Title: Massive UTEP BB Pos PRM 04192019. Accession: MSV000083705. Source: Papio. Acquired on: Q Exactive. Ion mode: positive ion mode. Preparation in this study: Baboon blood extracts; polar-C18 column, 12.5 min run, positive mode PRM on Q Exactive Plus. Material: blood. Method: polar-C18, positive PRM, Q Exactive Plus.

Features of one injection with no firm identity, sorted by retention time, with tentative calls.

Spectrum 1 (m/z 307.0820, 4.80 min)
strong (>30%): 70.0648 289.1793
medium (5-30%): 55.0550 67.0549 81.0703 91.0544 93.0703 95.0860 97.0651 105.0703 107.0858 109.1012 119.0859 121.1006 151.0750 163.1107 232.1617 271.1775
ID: Ion formula probably C16H11N4O3+. The call may need more than this one scan.

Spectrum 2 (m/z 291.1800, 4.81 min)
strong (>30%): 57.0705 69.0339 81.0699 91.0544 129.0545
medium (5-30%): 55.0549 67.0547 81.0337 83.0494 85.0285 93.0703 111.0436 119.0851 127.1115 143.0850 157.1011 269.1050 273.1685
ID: Likely formula C14H26O6 ([M+H]+, ion C14H27O6+).
Peaks: m/z 273.1685 C14H25O5+ (H2O lost) | m/z 157.1011 C12H13+ | m/z 143.0850 C11H11+ | m/z 129.0545 C6H9O3+ | m/z 127.1115 C8H15O+ | m/z 119.0851 C9H11+ | m/z 111.0436 C6H7O2+ | m/z 93.0703 C7H9+ | m/z 91.0544 C7H7+ | m/z 85.0285 C4H5O2+ | m/z 83.0494 C5H7O+ | m/z 81.0699 C6H9+ | m/z 81.0337 C5H5O+ | m/z 69.0339 C4H5O+ | m/z 67.0547 C5H7+ | m/z 57.0705 C4H9+ | m/z 55.0549 C4H7+

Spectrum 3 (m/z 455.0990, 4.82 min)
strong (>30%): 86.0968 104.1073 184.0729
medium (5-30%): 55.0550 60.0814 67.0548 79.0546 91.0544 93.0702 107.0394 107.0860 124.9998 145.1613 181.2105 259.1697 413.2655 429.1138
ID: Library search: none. Formula: undetermined. Fragments with one fitting formula: 107.0860 C8H11+, 104.1073 C5H14NO+, 93.0702 C7H9+, 91.0544 C7H7+, 86.0968 C5H12N+, 79.0546 C6H7+, 67.0548 C5H7+, 60.0814 C3H10N+, 55.0550 C4H7+.

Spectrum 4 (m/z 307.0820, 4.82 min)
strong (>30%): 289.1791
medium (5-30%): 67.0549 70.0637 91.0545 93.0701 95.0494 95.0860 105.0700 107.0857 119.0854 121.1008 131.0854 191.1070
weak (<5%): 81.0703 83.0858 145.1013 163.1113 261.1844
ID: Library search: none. Formula: undetermined. Fragments with one fitting formula: 107.0857 C8H11+, 105.0700 C8H9+, 95.0860 C7H11+, 93.0701 C7H9+, 91.0545 C7H7+, 67.0549 C5H7+.

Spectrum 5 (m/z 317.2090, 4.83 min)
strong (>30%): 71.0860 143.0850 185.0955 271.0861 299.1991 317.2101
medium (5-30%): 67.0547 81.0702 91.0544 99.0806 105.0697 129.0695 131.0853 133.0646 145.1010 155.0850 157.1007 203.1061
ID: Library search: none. Formula: undetermined. Neutral losses: H2O to 299.1991. Fragments with one fitting formula: 91.0544 C7H7+, 81.0702 C6H9+, 71.0860 C5H11+, 67.0547 C5H7+.

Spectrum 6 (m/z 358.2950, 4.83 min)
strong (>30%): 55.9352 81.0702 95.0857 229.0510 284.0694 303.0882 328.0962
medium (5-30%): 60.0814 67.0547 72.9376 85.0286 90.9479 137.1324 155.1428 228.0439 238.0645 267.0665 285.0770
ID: The ion is C20H40NO4+.

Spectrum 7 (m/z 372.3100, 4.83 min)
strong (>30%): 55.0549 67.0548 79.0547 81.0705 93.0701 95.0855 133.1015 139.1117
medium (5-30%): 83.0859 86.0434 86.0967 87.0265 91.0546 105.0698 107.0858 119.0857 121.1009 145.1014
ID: Ion formula probably C21H42NO4+. Likely class: Fatty Acyls.
Peaks: m/z 145.1014 C11H13+ | m/z 139.1117 C9H15O+ | m/z 133.1015 C10H13+ | m/z 121.1009 C9H13+ | m/z 119.0857 C9H11+ | m/z 107.0858 C8H11+ | m/z 105.0698 C8H9+ | m/z 95.0855 C7H11+ | m/z 93.0701 C7H9+ | m/z 91.0546 C7H7+ | m/z 83.0859 C6H11+ | m/z 81.0705 C6H9+ | m/z 79.0547 C6H7+ | m/z 67.0548 C5H7+ | m/z 55.0549 C4H7+

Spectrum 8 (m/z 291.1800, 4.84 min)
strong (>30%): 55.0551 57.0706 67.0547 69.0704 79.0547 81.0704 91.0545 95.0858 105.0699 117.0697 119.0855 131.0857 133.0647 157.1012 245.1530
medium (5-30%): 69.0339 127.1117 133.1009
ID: Likely formula C14H26O6 ([M+H]+, ion C14H27O6+). A better scan would help confirm this.
Chance of each structure for C14H26O6 [M+H]+: 6-[2-(2-butoxyethoxy)ethoxy]-6-oxohexanoic acid, CCCCOCCOCCOC(=O)CCCCC(=O)O: 38% | something else: 62%
Peaks: m/z 157.1012 C12H13+ | m/z 133.1009 C10H13+ | m/z 133.0647 C9H9O+ | m/z 131.0857 C10H11+ | m/z 127.1117 C8H15O+ | m/z 119.0855 C9H11+ | m/z 117.0697 C9H9+ | m/z 105.0699 C8H9+ | m/z 95.0858 C7H11+ | m/z 91.0545 C7H7+ | m/z 81.0704 C6H9+ | m/z 79.0547 C6H7+ | m/z 69.0704 C5H9+ | m/z 69.0339 C4H5O+ | m/z 67.0547 C5H7+ | m/z 57.0706 C4H9+ | m/z 55.0551 C4H7+

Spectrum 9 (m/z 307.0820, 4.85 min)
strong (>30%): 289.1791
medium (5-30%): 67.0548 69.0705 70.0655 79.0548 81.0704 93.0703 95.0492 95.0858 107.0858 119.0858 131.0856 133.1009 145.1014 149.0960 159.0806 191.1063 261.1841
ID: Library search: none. Formula: undetermined. Fragments with one fitting formula: 145.1014 C11H13+, 119.0858 C9H11+, 107.0858 C8H11+, 95.0858 C7H11+, 93.0703 C7H9+, 81.0704 C6H9+, 79.0548 C6H7+, 70.0655 C4H8N+, 69.0705 C5H9+, 67.0548 C5H7+.

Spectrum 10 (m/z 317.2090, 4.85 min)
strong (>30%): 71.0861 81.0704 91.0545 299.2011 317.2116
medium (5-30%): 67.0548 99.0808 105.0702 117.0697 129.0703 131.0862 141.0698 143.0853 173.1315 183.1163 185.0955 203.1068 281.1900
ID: Ion formula probably C20H29O3+.
Peaks: m/z 317.2116 C20H29O3+ precursor | m/z 299.2011 C20H27O2+ (H2O lost) | m/z 281.1900 C20H25O+ (2 H2O lost) | m/z 203.1068 C13H15O2+ | m/z 185.0955 C13H13O+ | m/z 183.1163 C14H15+ | m/z 173.1315 C13H17+ | m/z 143.0853 C11H11+ | m/z 141.0698 C11H9+ | m/z 131.0862 C10H11+ | m/z 129.0703 C10H9+ | m/z 117.0697 C9H9+ | m/z 105.0702 C8H9+ | m/z 99.0808 C6H11O+ | m/z 91.0545 C7H7+ | m/z 81.0704 C6H9+ | m/z 71.0861 C5H11+ | m/z 67.0548 C5H7+

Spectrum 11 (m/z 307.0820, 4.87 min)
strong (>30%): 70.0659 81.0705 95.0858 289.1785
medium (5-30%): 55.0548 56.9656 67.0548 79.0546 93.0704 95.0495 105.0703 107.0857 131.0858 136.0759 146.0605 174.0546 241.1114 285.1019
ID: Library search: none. Formula: undetermined. Fragments with one fitting formula: 131.0858 C10H11+, 107.0857 C8H11+, 105.0703 C8H9+, 95.0858 C7H11+, 93.0704 C7H9+, 81.0705 C6H9+, 79.0546 C6H7+, 70.0659 C4H8N+, 67.0548 C5H7+, 55.0548 C4H7+.

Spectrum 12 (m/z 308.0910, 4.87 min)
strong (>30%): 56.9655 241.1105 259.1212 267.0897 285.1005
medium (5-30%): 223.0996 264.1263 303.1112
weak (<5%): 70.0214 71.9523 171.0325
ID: Likely metal adduct ion.

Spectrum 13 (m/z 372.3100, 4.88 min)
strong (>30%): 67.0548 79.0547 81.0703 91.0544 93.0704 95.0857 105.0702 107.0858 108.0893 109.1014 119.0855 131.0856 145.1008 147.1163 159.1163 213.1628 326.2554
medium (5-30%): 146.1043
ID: Ion formula probably C21H42NO4+.
Peaks: m/z 159.1163 C12H15+ | m/z 147.1163 C11H15+ | m/z 145.1008 C11H13+ | m/z 131.0856 C10H11+ | m/z 119.0855 C9H11+ | m/z 109.1014 C8H13+ | m/z 107.0858 C8H11+ | m/z 105.0702 C8H9+ | m/z 95.0857 C7H11+ | m/z 93.0704 C7H9+ | m/z 91.0544 C7H7+ | m/z 81.0703 C6H9+ | m/z 79.0547 C6H7+ | m/z 67.0548 C5H7+

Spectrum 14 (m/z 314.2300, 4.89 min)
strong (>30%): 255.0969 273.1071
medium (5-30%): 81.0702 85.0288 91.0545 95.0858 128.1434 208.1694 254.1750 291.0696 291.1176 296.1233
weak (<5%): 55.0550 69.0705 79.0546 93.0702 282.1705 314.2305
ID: Ion formula probably C17H32NO4+. A better scan would help confirm this. Some main peaks are unassigned, so the spectrum may be mixed.

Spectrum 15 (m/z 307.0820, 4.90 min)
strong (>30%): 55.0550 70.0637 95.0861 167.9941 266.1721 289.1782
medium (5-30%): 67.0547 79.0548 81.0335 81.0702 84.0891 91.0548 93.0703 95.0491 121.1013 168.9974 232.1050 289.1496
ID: Ion formula probably C16H11N4O3+. The call may need more than this one scan.

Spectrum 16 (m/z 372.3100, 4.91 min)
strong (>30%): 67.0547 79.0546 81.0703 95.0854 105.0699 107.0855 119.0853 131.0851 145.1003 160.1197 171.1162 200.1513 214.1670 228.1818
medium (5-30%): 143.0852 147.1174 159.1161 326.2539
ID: Ion formula probably C21H42NO4+.
Peaks: m/z 171.1162 C13H15+ | m/z 159.1161 C12H15+ | m/z 147.1174 C11H15+ | m/z 145.1003 C11H13+ | m/z 143.0852 C11H11+ | m/z 131.0851 C10H11+ | m/z 119.0853 C9H11+ | m/z 107.0855 C8H11+ | m/z 105.0699 C8H9+ | m/z 95.0854 C7H11+ | m/z 81.0703 C6H9+ | m/z 79.0546 C6H7+ | m/z 67.0547 C5H7+

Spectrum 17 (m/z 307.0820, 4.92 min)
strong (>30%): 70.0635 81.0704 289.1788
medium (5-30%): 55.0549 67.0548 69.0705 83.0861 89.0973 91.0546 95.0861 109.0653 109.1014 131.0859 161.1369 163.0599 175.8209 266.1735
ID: Ion formula probably C16H11N4O3+. The call may need more than this one scan.

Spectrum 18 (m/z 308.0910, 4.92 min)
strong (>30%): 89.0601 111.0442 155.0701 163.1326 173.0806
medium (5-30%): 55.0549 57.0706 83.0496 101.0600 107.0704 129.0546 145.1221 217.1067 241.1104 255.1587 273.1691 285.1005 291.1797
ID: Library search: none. Formula candidates: C10H18N3O6S+ (score 0.18, explains 83%). Fragments with one fitting formula: 107.0704 C4H11O3+, 89.0601 C4H9O2+, 57.0706 C4H9+, 55.0549 C4H7+.

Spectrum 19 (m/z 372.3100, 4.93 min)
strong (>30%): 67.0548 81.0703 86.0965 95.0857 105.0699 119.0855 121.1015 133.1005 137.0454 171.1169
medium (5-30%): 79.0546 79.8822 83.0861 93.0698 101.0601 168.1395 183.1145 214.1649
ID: Ion formula probably C21H42NO4+.
Peaks: m/z 171.1169 C13H15+ | m/z 168.1395 C10H18NO+ | m/z 133.1005 C10H13+ | m/z 121.1015 C9H13+ | m/z 119.0855 C9H11+ | m/z 105.0699 C8H9+ | m/z 101.0601 C5H9O2+ | m/z 95.0857 C7H11+ | m/z 93.0698 C7H9+ | m/z 86.0965 C5H12N+ | m/z 83.0861 C6H11+ | m/z 81.0703 C6H9+ | m/z 79.0546 C6H7+ | m/z 67.0548 C5H7+

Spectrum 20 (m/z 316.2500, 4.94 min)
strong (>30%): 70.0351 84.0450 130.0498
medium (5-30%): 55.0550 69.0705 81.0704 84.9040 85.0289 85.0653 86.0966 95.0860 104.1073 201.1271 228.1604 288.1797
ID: The ion is C17H34NO4+. Likely class: Fatty Acyls. A better scan would help confirm this.
Peaks: m/z 228.1604 C12H22NO3+ (C5H12O lost) | m/z 130.0498 C5H8NO3+ | m/z 104.1073 C5H14NO+ | m/z 95.0860 C7H11+ | m/z 86.0966 C5H12N+ | m/z 85.0653 C5H9O+ | m/z 85.0289 C4H5O2+ | m/z 84.0450 C4H6NO+ | m/z 81.0704 C6H9+ | m/z 69.0705 C5H9+ | m/z 55.0550 C4H7+

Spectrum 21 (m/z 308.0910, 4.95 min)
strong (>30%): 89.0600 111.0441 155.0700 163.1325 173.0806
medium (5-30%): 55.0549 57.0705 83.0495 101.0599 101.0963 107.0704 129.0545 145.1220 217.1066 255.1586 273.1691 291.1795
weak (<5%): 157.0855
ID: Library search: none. Formula candidates: C10H18N3O6S+ (score 0.15, explains 89%). Fragments with one fitting formula: 107.0704 C4H11O3+, 89.0600 C4H9O2+, 57.0705 C4H9+, 55.0549 C4H7+.

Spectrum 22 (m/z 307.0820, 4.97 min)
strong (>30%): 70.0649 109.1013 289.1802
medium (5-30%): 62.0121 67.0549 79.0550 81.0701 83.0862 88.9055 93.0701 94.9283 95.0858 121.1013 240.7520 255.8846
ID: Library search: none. Formula: undetermined. Fragments with one fitting formula: 121.1013 C9H13+, 109.1013 C8H13+, 95.0858 C7H11+, 93.0701 C7H9+, 83.0862 C6H11+, 81.0701 C6H9+, 79.0550 C6H7+, 70.0649 C4H8N+, 67.0549 C5H7+.

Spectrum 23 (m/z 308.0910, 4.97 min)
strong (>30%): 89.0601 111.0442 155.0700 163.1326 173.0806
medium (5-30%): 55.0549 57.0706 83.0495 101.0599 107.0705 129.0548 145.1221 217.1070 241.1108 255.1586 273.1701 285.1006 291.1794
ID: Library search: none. Formula candidates: C10H18N3O6S+ (score 0.15, explains 83%). Fragments with one fitting formula: 107.0705 C4H11O3+, 89.0601 C4H9O2+, 57.0706 C4H9+, 55.0549 C4H7+.

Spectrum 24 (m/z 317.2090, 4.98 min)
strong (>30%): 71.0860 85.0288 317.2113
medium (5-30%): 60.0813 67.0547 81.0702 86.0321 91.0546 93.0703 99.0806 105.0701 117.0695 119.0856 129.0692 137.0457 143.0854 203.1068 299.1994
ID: Likely formula C20H28O3 ([M+H]+, ion C20H29O3+).
Peaks: m/z 317.2113 C20H29O3+ precursor | m/z 299.1994 C20H27O2+ (H2O lost) | m/z 203.1068 C13H15O2+ | m/z 143.0854 C11H11+ | m/z 129.0692 C10H9+ | m/z 119.0856 C9H11+ | m/z 117.0695 C9H9+ | m/z 105.0701 C8H9+ | m/z 99.0806 C6H11O+ | m/z 93.0703 C7H9+ | m/z 91.0546 C7H7+ | m/z 85.0288 C4H5O2+ | m/z 81.0702 C6H9+ | m/z 71.0860 C5H11+ | m/z 67.0547 C5H7+

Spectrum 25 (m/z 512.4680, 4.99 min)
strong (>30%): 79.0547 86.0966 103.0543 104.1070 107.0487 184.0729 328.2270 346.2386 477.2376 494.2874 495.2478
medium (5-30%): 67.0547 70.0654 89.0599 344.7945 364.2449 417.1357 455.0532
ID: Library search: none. Formula: undetermined. Fragments with one fitting formula: 104.1070 C5H14NO+, 103.0543 C8H7+, 89.0599 C4H9O2+, 86.0966 C5H12N+, 79.0547 C6H7+, 70.0654 C4H8N+, 67.0547 C5H7+.
